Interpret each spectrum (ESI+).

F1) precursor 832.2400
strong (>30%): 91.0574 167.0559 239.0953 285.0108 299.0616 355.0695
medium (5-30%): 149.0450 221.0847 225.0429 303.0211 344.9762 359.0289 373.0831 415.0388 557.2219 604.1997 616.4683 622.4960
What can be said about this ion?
Reads as siloxane background ion. (p = 0.95). RT 6.3 min.

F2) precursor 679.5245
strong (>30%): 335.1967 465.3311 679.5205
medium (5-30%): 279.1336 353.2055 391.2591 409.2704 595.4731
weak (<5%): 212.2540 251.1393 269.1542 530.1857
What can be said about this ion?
Ranked ion formulas (unconfirmed): C39H71N2O7+ (score 0.21, explains 90%). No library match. RT 6.3 min.

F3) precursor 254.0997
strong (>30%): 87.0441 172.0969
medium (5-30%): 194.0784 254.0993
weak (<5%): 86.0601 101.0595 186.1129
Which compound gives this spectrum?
Tentatively 2-[acetyl(2-acetyloxyethyl)amino]ethyl acetate, CC(=O)OCCN(CCOC(C)=O)C(C)=O (C10H17NO5, [M+Na]+). Likely class: Carboxylic acids and derivatives. (p = 0.65). RT 6.3 min.
Structure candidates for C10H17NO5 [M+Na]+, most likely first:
- 2-[acetyl(2-acetyloxyethyl)amino]ethyl acetate, CC(=O)OCCN(CCOC(C)=O)C(C)=O (0.65)
- something else (0.35)

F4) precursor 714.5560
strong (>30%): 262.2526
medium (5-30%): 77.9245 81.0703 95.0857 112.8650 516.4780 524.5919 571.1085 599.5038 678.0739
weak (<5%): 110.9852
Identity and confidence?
Low-mass fragments fit 95.0857 C7H11+, 81.0703 C6H9+. Ranked ion formulas (unconfirmed): C42H78NNaO4P+ (score 0.20, explains 67%); C44H77NO4P+ (score 0.14, explains 67%). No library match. RT 6.4 min.

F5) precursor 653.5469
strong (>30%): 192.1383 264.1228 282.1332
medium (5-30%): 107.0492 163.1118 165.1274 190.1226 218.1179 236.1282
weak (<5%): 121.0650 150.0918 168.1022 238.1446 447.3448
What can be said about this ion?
Ranked ion formulas (unconfirmed): C38H73N2O6+ (score 0.17, explains 100%). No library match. RT 6.7 min.

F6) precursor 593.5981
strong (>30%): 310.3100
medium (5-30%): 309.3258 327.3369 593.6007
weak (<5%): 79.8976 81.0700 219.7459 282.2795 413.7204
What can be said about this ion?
[M+H]+ of C38H76N2O2; probably CCCCCCCCCCCCCCCCCC(=O)NCCNC(=O)CCCCCCCCCCCCCCCCC or a near isomer. Likely class: Fatty Acyls. (p = 0.75). RT 6.6 min.
Structure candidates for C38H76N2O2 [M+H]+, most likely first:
- CCCCCCCCCCCCCCCCCC(=O)NCCNC(=O)CCCCCCCCCCCCCCCCC (0.75)
- something else (0.25)

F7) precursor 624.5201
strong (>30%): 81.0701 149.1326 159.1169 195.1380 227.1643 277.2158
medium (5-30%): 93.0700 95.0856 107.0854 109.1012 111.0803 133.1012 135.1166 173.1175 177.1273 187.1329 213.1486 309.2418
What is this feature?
C37H70NO6+; most likely C37H66O6 as [M+NH4]+. No structure assigned. (p = 0.80). RT 6.3 min.

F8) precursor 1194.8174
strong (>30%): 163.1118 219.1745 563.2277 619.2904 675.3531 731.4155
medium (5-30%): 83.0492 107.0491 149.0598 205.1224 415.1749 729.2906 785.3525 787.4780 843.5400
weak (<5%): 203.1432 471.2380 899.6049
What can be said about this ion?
[M+NH4]+ of C73H108O12, probably Antioxidant 1010, CC(C)(C)c1cc(CCC(=O)OCC(COC(=O)CCc2cc(C(C)(C)C)c(O)c(C(C)(C)C)c2)(COC(=O)CCc2cc(C(C)(C)C)c(O)c(C(C)(C)C)c2)COC(=O)CCc2cc(C(C)(C)C)c(O)c(C(C)(C)C)c2)cc(C(C)(C)C)c1O. (p = 0.85). RT 6.7 min.
Structure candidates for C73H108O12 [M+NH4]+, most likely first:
- Antioxidant 1010, CC(C)(C)c1cc(CCC(=O)OCC(COC(=O)CCc2cc(C(C)(C)C)c(O)c(C(C)(C)C)c2)(COC(=O)CCc2cc(C(C)(C)C)c(O)c(C(C)(C)C)c2)COC(=O)CCc2cc(C(C)(C)C)c(O)c(C(C)(C)C)c2)cc(C(C)(C)C)c1O (0.85)
- something else (0.15)

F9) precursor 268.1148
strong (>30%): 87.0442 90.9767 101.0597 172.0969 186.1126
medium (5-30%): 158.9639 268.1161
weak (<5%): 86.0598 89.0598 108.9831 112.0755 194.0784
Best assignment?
C11H19NNaO5+; most likely C11H19NO5 as [M+Na]+. No structure assigned. This ion alone may not settle the call. (p = 0.73). RT 6.4 min.

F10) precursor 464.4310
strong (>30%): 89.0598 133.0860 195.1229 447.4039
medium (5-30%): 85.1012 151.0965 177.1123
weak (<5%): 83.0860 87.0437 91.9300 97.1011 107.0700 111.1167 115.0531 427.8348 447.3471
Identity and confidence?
Losses from the precursor: NH3 to 447.4039. Tentatively 2-[2-[2-(2-octadecoxyethoxy)ethoxy]ethoxy]ethanol, CCCCCCCCCCCCCCCCCCOCCOCCOCCOCCO or a related isomer (C26H54O5, [M+NH4]+). Likely class: Organooxygen compounds. (p = 0.69). RT 6.2 min.
Structure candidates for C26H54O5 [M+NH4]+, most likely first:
- 2-[2-[2-(2-octadecoxyethoxy)ethoxy]ethoxy]ethanol, CCCCCCCCCCCCCCCCCCOCCOCCOCCOCCO (0.69)
- something else (0.31)

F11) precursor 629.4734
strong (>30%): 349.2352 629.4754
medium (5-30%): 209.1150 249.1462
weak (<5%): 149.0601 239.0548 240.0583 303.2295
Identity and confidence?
C37H66NaO6+; most likely C37H66O6 as [M+Na]+. No structure assigned. This ion alone may not settle the call. (p = 0.76). RT 6.3 min.

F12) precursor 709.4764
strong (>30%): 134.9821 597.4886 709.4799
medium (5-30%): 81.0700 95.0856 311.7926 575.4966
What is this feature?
C38H71NaO8P+; most likely C38H71O8P as [M+Na]+. No structure assigned. RT 6.2 min.

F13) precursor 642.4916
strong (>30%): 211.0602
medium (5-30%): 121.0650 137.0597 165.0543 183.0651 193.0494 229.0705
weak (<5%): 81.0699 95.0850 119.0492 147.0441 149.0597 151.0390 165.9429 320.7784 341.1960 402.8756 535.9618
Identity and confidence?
Tentatively 4,6-bis(tridecoxycarbonyl)cyclohexane-1,3-dicarboxylic acid, CCCCCCCCCCCCCOC(=O)C1CC(C(=O)OCCCCCCCCCCCCC)C(C(=O)O)CC1C(=O)O or a related isomer (C36H64O8, [M+NH4]+). Likely class: Carboxylic acids and derivatives. (p = 0.51). RT 6.6 min.

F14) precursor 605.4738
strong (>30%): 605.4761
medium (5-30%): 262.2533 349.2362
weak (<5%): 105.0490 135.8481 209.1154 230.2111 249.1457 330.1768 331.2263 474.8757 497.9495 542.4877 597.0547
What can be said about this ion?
Tentative composition C37H65O6+. This scan alone may not settle the call. RT 6.6 min.

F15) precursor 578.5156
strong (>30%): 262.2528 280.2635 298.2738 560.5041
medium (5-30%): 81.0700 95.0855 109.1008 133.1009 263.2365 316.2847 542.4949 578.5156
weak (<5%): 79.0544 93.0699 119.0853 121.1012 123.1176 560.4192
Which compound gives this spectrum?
Losses from the precursor: H2O to 560.5041, 2 H2O to 542.4949. C36H68NO4+; most likely C36H67NO4 as [M+H]+. No structure assigned. (p = 0.97). RT 6.4 min.

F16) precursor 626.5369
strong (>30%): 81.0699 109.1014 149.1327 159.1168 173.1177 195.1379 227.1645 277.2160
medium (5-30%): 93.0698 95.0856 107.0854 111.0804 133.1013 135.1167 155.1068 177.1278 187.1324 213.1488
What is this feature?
C37H72NO6+; most likely C37H68O6 as [M+NH4]+. No structure assigned. (p = 0.78). RT 6.7 min.

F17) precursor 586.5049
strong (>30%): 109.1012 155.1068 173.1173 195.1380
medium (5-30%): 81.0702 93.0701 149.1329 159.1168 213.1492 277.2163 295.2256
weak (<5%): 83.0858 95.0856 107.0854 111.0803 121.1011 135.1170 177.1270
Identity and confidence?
C34H68NO6+; most likely C34H64O6 as [M+NH4]+. No structure assigned. This scan alone may not settle the call. (p = 0.75). RT 6.3 min.

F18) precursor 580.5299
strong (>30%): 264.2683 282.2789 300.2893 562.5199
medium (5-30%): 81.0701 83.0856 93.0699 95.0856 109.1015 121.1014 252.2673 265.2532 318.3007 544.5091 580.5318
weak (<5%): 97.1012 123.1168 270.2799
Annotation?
Losses from the precursor: H2O to 562.5199, 2 H2O to 544.5091. A weak lead: Cer 36:2;O3, C36H69NO4, [M+H]+. (p = 0.65). RT 6.7 min.

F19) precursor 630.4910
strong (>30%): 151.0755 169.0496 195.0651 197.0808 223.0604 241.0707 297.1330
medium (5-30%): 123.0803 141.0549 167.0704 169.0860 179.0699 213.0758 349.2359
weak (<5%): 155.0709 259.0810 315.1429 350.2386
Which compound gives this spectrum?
C35H68NO8+; most likely C35H64O8 as [M+NH4]+. No structure assigned. (p = 0.82). RT 6.4 min.

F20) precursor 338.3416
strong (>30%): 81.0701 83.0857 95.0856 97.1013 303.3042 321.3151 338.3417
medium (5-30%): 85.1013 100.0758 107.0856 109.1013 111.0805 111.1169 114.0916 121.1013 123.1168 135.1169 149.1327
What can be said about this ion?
Losses from the precursor: NH3 to 321.3151, H2O + NH3 to 303.3042. C22H44NO+; most likely C22H43NO as [M+H]+. No structure assigned. Likely class: Fatty Acyls. (p = 0.98). RT 6.2 min.

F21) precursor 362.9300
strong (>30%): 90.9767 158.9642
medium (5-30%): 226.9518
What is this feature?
Likely salt cluster ion: C2H9O10SNa6+. (p = 0.97). RT 6.5 min.

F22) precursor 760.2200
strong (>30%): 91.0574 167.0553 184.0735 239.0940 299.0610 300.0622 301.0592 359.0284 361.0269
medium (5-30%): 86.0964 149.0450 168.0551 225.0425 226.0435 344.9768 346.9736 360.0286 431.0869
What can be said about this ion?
Low-mass fragments fit 168.0551 C10H6N3+, 86.0964 C5H12N+. No formula scored well. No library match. RT 6.5 min.

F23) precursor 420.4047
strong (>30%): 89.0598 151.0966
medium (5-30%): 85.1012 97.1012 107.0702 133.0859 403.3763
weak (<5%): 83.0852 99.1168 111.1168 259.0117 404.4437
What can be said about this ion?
Tentatively 2-[2-(2-octadecoxyethoxy)ethoxy]ethanol, CCCCCCCCCCCCCCCCCCOCCOCCOCCO or a related isomer (C24H50O4, [M+NH4]+). Likely class: Organooxygen compounds. (p = 0.66). RT 6.2 min.
Structure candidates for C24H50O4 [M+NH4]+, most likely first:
- 2-[2-(2-octadecoxyethoxy)ethoxy]ethanol, CCCCCCCCCCCCCCCCCCOCCOCCOCCO (0.66)
- CC(C)CCCCCCCCCCCCCCCOCCOCCOCCO (in silico) (0.03)
- something else (0.31)

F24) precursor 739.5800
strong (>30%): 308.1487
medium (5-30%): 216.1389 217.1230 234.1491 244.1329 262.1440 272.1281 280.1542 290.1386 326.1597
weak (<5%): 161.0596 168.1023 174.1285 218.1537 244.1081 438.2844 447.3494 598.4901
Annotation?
Ranked ion formulas (unconfirmed): C42H79N2O8+ (score 0.14, explains 100%). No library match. RT 6.6 min.

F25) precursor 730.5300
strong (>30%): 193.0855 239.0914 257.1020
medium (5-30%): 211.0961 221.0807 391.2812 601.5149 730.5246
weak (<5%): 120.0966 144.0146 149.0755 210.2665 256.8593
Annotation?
A weak lead: PA 37:4, C40H71O8P, [M+NH4]+. The selected precursor is its M+2 isotope peak. (p = 0.55). RT 6.5 min.

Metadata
Organism or sample type: Zea mays
Acquired on: Q-Exactive
Preparation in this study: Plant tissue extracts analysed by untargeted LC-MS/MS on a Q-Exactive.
Time: time point T4
Treatment: uninoculated control
Material: seed
Project: Corn Time Laps II
